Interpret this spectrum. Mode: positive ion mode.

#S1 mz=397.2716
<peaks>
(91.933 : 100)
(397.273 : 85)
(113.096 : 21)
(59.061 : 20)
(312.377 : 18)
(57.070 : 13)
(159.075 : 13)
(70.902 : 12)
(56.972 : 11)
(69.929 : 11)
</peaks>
Ion formula C21H42KO4+; adduct and structure open. Another ion of the same compound would help confirm this. Much of the strong signal is not assigned to this ion. It comes off at 6.6 min.

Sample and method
Organism: Homo sapiens
MS platform: Q-Exactive
Preparation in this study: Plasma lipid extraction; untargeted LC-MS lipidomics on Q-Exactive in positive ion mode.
Clinical group: early-stage lung cancer
Method: positive mode LC-MS, Q-Exactive
Material: plasma
Data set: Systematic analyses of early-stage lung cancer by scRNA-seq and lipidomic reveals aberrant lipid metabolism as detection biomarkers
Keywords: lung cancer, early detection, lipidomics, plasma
